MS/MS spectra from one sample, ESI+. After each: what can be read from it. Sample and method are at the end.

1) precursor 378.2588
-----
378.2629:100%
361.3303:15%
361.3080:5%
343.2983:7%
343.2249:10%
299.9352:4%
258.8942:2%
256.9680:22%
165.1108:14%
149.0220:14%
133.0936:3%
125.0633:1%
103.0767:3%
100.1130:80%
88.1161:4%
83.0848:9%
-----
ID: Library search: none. Tentative formulas, best first: C17H36N3O6+ (score 0.09, explains 42%). Fragments with one fitting formula: 100.1130 C6H14N+, 83.0848 C6H11+. tR 206 s.

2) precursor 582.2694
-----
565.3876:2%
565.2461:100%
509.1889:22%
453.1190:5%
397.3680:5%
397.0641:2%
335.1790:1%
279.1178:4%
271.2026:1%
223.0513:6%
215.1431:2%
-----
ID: Main product ions: 565.2461 C29H43O7P2+, 279.1178 C22H15+, 223.0513 C11H12O3P+. Tentative composition C29H46NO7P2+. tR 207 s.

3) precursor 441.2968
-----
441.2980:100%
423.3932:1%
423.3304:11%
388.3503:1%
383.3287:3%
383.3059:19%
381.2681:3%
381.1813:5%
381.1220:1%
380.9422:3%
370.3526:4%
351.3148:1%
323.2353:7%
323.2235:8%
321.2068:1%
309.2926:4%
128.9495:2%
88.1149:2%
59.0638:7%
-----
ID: Ion formula C26H42NaO4+; adduct and structure open. Another ion of the same compound would help confirm this. tR 212 s.

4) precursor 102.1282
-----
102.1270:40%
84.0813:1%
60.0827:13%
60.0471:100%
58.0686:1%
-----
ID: Tentative composition C6H16N+. Some main peaks are unassigned, so the spectrum may be mixed. tR 213 s.

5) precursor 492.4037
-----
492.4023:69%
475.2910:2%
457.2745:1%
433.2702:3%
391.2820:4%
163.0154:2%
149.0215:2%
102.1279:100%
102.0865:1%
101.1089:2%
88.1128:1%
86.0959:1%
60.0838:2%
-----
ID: Tentative composition C30H54NO4+. tR 217 s.

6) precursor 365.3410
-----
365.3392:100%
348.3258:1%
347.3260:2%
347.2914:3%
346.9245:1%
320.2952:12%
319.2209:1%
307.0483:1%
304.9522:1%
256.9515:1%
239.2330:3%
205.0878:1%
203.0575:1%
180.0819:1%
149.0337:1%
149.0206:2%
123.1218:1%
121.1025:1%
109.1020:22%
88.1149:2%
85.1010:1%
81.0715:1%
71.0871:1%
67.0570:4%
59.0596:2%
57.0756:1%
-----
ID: Tentative composition C24H45O2+. This scan alone may not settle the call. tR 221 s.

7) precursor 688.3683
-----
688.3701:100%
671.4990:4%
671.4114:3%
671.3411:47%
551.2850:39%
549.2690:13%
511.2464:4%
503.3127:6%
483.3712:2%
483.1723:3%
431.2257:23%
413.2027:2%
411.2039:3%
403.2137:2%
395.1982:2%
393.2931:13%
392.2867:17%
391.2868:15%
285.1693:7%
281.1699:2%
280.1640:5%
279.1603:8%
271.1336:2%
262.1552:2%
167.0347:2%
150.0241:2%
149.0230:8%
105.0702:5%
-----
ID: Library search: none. No confident formula. Neutral losses: NH3 to 671.3411. Fragments with one fitting formula: 105.0702 C8H9+. tR 222 s.

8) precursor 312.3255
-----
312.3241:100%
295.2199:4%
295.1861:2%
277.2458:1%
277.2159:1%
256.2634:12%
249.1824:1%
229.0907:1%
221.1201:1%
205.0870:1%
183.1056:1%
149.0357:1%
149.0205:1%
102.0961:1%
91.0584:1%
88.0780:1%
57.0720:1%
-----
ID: Tentative composition C20H42NO+. This scan alone may not settle the call. tR 223 s.
Candidates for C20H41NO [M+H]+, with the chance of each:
- N-butylhexadecanamide, CCCCCCCCCCCCCCCC(=O)NCCCC (0.08)
- Palmitamide, N-isobutyl-, CCCCCCCCCCCCCCCC(=O)NCC(C)C (0.06)
- not listed (0.86)

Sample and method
Organism or sample type: Mus musculus
Time: 24 weeks of age
Strain: C57BL/6
Material: sciatic nerve
Treatment: high-fat diet, diet reversed to control
Project: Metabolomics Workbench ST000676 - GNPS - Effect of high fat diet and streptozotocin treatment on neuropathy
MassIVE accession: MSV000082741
